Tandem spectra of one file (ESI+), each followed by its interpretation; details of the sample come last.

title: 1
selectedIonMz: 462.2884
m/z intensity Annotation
130.050 166 C5H8NO3+
145.102 99 C11H13+
147.081 109 C10H11O+
147.118 114 C11H15+
159.117 144 C12H15+
163.076 110 C10H11O2+
173.097 100 C12H13O+
187.078 313
189.093 247 C12H13O2+
228.117 92
251.144 202 C18H19O+
281.154 141
283.171 1000 C19H23O2+
284.175 166
315.144 179
333.223 135 C24H29O+
351.234 129 C24H31O2+
379.267 100
Annotation: C26H40NO6+; most likely C26H39NO6 as [M+H]+. No structure assigned. This scan alone may not settle the call. (p = 0.74). tR 4.1 min.
Possible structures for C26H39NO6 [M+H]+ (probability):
10% CC(CCC(=O)NCC(=O)O)C1CCC2C3C(O)CC4=CC(=O)CCC4(C)C3CC(O)C12C (in silico)
90% other

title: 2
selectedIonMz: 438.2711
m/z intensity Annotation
133.101 292 C10H13+
145.102 243 C11H13+
147.117 215 C11H15+
149.133 155 C11H17+
157.103 296
159.118 303 C12H15+
171.118 151 C13H15+
173.133 162 C13H17+
185.133 193 C14H17+
199.149 147
211.149 164 C16H19+
213.165 250
225.165 146
239.181 170
281.228 1000
282.232 202
299.240 428
420.261 186 C24H38NO3S+ (loss of H2O)
Annotation: C24H40NO4S+; most likely C24H39NO4S as [M+H]+. No structure assigned. (p = 0.85). tR 4.1 min.

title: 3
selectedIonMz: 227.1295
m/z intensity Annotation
79.056 261
81.071 221 C6H9+
91.054 349 C7H7+
93.071 579 C7H9+
95.049 287 C6H7O+
95.086 599 C7H11+
105.035 437
105.071 209 C8H9+
107.049 295 C7H7O+
107.086 444 C8H11+
117.070 251 C9H9+
119.086 244 C9H11+
121.065 331 C8H9O+
121.101 230 C9H13+
135.118 1000 C10H15+ (loss of C2H4O4)
145.102 519 C11H13+ (loss of CH6O4)
149.061 384 C9H9O2+ (loss of C3H10O2)
163.112 631 C11H15O+ (loss of CH2O2 + H2O)
Annotation: C12H19O4+; most likely C12H18O4 as [M+H]+. No structure assigned. This scan alone may not settle the call. (p = 0.88). tR 4.1 min.

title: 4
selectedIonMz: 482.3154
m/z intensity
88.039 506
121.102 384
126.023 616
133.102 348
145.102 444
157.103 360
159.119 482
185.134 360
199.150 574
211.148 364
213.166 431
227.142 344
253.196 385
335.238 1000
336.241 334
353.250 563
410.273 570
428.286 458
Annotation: Losses from the precursor: 3 H2O to 428.286. Small ions: 121.102 C9H13+, 88.039 C3H6NO2+. Candidate ion formulas, none certain: C23H48NO7S+, score 0.12. tR 4.1 min.

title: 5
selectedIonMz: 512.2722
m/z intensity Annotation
126.022 1000 C2H8NO3S+
145.102 70 C11H13+
147.117 105 C11H15+
159.118 222 C12H15+
161.133 167 C12H17+
173.133 80 C13H17+
185.133 83 C14H17+
199.149 123
208.065 152 C7H14NO4S+
209.133 93 C16H17+
213.164 86 C16H21+
319.244 182
333.223 103
337.255 519
338.258 69
355.265 473
462.271 478
480.282 431
Annotation: The ion is C26H42NO7S+. This scan alone may not settle the call. (p = 0.97). tR 4.2 min.

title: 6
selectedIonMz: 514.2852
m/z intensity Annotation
126.022 274 C2H8NO3S+
145.102 131 C11H13+
147.116 112 C11H15+
159.117 147 C12H15+
199.149 120 C15H19+
208.064 123 C7H14NO4S+
227.145 148
253.193 134 C19H25+
335.236 260
337.255 325
355.265 1000
356.267 269
380.294 173 C23H42NOS+
396.326 154
460.252 303 C26H38NO4S+ (loss of 3 H2O)
461.258 114
462.268 180
478.265 115 C26H40NO5S+ (loss of 2 H2O)
Annotation: C26H44NO7S+; most likely C26H43NO7S as [M+H]+. No structure assigned. (p = 0.74). tR 4.3 min.
Possible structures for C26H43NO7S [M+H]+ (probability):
9% 7-oxo-taurodeoxycholate, CC(CCC(=O)NCCS(=O)(=O)O)C1CCC2C3C(=O)CC4CC(O)CCC4(C)C3CC(O)C12C
3% CC(CCC(=O)NCCS(=O)(=O)O)C1CCC23C4C(CC(O)C12C)C1(C)CCC(O)CC1CC43O
88% other

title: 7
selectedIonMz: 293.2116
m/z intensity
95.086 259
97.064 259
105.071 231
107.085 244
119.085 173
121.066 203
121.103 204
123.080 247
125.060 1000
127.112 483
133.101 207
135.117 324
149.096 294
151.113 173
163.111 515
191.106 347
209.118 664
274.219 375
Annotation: Candidate ion formulas, none certain: C18H29O3+, score 0.54. Under C18H29O3+: peaks explained: 209.118 C12H17O3+, 191.106 C12H15O2+, 163.111 C11H15O+, 151.113 C10H15O+, 149.096 C10H13O+, 135.117 C10H15+, 133.101 C10H13+, 127.112 C8H15O+, 125.060 C7H9O2+, 123.080 C8H11O+, 121.066 C8H9O+, 119.085 C9H11+, 107.085 C8H11+, 105.071 C8H9+, 97.064 C6H9O+, 95.086 C7H11+. tR 4.3 min.

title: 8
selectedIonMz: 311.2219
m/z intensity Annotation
93.070 76 C7H9+
95.086 102 C7H11+
105.034 310 C7H5O+
105.069 73 C8H9+
107.087 105 C8H11+
109.063 69 C7H9O+
119.086 81 C9H11+
123.080 94 C8H11O+
125.097 96 C8H13O+
131.086 67 C10H11+
135.080 98 C9H11O+
145.099 85
147.116 86 C11H15+
149.060 1000 C9H9O2+
149.095 104 C10H13O+
151.112 94 C10H15O+
209.116 68 C12H17O3+
309.226 73
Annotation: Ion formula probably C18H31O4+. (p = 0.72). tR 4.4 min.

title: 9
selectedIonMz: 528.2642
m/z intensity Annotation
145.101 280 C11H13+
147.115 261 C11H15+
159.117 374 C12H15+
161.132 245 C12H17+
215.178 256 C16H23+
309.258 965
310.262 314
319.244 436
337.253 975
338.259 302
355.263 1000
356.267 248
412.284 238 C23H42NO3S+
425.271 255 C24H41O4S+
427.277 276
430.295 945 C26H40NO4+ (loss of H2O4S)
431.300 325
462.270 357
Annotation: C26H42NO8S+; most likely C26H41NO8S as [M+H]+. No structure assigned. (p = 0.79). tR 4.4 min.
Possible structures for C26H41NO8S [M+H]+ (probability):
12% CC(CCC(=O)NCC(=O)O)C1CCC2C3CCC4CC(OS(=O)(=O)O)CCC4(C)C3CC(=O)C12C (in silico)
88% other

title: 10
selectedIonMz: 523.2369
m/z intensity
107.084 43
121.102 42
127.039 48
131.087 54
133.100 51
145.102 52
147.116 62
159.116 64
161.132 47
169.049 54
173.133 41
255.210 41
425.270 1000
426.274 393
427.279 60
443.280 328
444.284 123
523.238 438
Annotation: Losses from the precursor: SO3 to 443.280. Candidate ion formulas, none certain: C27H41O6P2+, score 0.19; C27H39O8S+, score 0.18. tR 4.4 min.

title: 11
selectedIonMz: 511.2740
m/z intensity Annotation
121.101 271 C9H13+
131.086 258 C10H11+
133.101 616 C10H13+
145.101 547 C11H13+
147.117 385 C11H15+
157.101 728 C12H13+
159.116 568 C12H15+
185.131 221 C14H17+
199.148 250 C15H19+
211.148 339 C16H19+
213.164 250 C16H21+
239.180 335 C18H23+
253.195 956 C19H25+
255.211 632
351.162 613 C19H27O4S+
395.296 1000 C24H43O2S+
396.300 315
413.306 244 C27H41O3+ (loss of H2O4S)
Annotation: C27H43O7S+; most likely C27H42O7S as [M+H]+. No structure assigned. Likely class: Steroids and steroid derivatives. (p = 0.75). tR 4.4 min.

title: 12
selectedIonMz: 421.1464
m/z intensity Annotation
93.071 36 C7H9+
97.102 38 C7H13+
119.084 45
121.102 40 C9H13+
125.096 36 C8H13O+
131.084 49
147.118 48 C11H15+
149.059 116
152.996 45
153.090 40
155.110 36
157.099 39
180.989 86
229.146 49 C12H21O4+
269.174 77
418.254 42
419.246 55
421.146 1000 C19H26NaO9+ (precursor)
Annotation: Ion formula probably C19H26NaO9+. This scan alone may not settle the call. (p = 0.74). tR 4.5 min.

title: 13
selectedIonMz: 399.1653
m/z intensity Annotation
93.069 66 C7H9+
95.086 102 C7H11+
99.044 116 C5H7O2+
105.033 225 C7H5O+
107.086 74 C8H11+
109.062 72
111.080 67 C7H11O+
125.095 119 C8H13O+
133.099 65 C10H13+
145.104 82
147.117 126 C11H15+
149.059 1000 C9H9O2+
151.111 59 C10H15O+
159.115 81 C12H15+
163.076 64 C10H11O2+
185.132 67 C14H17+
209.113 88
223.144 62
Annotation: C19H27O9+; most likely C19H26O9 as [M+H]+. No structure assigned. This scan alone may not settle the call. (p = 0.83). tR 4.5 min.
Possible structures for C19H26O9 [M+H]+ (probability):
16% O=C(O)CCC(=O)OCCOCCOCCOCCOC(=O)c1ccccc1 (in silico)
84% other

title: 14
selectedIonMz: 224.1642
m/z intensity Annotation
91.053 61 C7H7+
93.071 68 C7H9+
94.065 52 C6H8N+
105.069 62 C8H9+
107.085 84 C8H11+
115.055 40
117.070 107 C9H9+
118.065 40 C8H8N+
119.072 91
120.079 46 C8H10N+
122.095 39
132.081 57
134.096 1000 C9H12N+ (loss of C4H10O2)
135.100 94
145.089 51
146.096 115 C10H12N+ (loss of C3H10O2)
188.144 62 C13H18N+ (loss of 2 H2O)
206.155 62 C13H20NO+ (loss of H2O)
Annotation: The ion is C13H22NO2+. This scan alone may not settle the call. (p = 0.97). tR 4.5 min.

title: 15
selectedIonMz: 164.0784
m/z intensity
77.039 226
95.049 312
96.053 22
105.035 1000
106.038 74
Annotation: The ion is C10H11O2+. The selected precursor is its M+1 isotope peak. (p = 0.97). tR 4.5 min.

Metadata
Organism: Homo sapiens
Mass spectrometer: maXis
Preparation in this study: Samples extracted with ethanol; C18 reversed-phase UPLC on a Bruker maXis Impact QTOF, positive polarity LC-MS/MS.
Material: feces
Method: C18 RP-UPLC maXis Impact positive mode
Clinical group: healthy late preterm infant
